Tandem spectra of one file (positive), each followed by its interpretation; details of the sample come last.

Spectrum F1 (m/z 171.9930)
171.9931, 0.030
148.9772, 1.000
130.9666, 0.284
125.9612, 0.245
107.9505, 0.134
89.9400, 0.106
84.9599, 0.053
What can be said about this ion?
Likely inorganic or metal-containing ion. Confidence 0.80. Retention time: 864 s.

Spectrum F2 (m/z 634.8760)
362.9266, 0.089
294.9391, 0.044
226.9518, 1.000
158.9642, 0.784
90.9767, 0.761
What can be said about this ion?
Likely inorganic or metal-containing ion. Confidence 0.80. Retention time: 785 s.

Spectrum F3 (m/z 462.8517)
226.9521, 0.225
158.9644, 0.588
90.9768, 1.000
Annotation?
Reads as salt cluster ion (C4H8O10Cl2Na6K+). Confidence 0.87. Retention time: 779 s.

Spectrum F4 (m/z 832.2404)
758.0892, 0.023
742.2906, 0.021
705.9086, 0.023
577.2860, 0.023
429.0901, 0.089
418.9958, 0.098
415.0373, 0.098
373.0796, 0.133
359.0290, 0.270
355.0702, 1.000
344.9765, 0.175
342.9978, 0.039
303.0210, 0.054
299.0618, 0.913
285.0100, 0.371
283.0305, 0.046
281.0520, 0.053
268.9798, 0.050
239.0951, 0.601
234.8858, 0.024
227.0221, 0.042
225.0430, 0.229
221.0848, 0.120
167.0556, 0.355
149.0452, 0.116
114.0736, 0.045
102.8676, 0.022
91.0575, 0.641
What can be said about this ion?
Likely siloxane background ion. Confidence 0.95. Retention time: 784 s.

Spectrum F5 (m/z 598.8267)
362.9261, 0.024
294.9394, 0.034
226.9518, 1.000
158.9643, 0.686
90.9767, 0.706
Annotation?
Likely inorganic or metal-containing ion. Confidence 0.80. Retention time: 785 s.

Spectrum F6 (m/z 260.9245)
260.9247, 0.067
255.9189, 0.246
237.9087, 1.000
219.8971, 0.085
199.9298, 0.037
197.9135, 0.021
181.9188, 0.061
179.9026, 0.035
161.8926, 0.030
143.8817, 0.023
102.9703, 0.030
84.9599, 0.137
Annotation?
Likely inorganic or metal-containing ion. Confidence 0.80. Retention time: 809 s.

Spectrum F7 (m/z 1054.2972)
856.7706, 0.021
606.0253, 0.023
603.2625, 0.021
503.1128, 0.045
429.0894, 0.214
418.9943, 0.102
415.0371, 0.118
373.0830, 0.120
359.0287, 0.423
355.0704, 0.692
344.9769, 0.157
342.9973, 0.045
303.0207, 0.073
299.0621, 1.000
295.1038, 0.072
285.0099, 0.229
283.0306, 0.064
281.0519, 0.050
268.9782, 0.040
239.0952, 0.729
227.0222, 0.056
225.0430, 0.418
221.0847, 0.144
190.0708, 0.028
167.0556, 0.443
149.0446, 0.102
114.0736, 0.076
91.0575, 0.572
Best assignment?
Likely siloxane background ion. Confidence 0.95. Retention time: 774 s.

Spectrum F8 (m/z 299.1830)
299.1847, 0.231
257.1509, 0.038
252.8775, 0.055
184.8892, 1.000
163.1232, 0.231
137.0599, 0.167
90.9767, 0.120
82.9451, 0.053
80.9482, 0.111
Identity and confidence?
By mass alone: 163.1232 C10H15N2+. Retention time: 786 s.

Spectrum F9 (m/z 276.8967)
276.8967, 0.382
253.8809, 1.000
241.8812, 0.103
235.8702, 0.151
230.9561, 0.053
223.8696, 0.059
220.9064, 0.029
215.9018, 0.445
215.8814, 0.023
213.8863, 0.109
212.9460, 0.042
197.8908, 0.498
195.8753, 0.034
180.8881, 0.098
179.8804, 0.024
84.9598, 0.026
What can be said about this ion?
Likely inorganic or metal-containing ion. Confidence 0.80. Retention time: 805 s.

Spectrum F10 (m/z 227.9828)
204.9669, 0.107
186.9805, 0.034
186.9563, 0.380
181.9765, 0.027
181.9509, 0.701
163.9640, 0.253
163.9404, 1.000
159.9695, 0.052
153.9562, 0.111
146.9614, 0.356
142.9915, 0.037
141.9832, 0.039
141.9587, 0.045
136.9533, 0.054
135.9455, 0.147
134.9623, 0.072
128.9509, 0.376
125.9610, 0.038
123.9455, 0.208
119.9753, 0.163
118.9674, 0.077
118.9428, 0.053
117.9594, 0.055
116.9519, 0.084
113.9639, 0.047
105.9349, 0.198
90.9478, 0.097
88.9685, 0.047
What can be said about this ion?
Likely inorganic or metal-containing ion. Confidence 0.80. Retention time: 806 s.

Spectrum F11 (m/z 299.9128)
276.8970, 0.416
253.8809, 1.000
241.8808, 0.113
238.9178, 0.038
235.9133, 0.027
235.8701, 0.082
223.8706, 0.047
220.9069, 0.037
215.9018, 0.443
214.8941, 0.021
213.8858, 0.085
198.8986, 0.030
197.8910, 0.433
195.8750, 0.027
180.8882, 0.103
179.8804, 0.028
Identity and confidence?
Likely inorganic or metal-containing ion. Confidence 0.80. Retention time: 794 s.

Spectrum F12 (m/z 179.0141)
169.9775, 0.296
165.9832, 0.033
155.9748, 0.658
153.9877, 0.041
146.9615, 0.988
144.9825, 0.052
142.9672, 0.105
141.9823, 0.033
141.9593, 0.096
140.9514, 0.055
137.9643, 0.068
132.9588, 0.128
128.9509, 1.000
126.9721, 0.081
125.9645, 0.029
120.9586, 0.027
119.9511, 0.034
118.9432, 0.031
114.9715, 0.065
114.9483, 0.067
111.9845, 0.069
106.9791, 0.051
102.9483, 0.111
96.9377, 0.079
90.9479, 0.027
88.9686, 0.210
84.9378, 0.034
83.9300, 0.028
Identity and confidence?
Likely inorganic or metal-containing ion. Confidence 0.80. Retention time: 793 s.

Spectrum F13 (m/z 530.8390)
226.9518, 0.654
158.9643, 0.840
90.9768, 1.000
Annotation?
Reads as salt cluster ion (C5H9O12Cl2Na7K+). Confidence 0.85. Retention time: 780 s.

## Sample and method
Source given for the study: environmental samples
Instrument: Q Exactive
Material: aerosol filter extract
Data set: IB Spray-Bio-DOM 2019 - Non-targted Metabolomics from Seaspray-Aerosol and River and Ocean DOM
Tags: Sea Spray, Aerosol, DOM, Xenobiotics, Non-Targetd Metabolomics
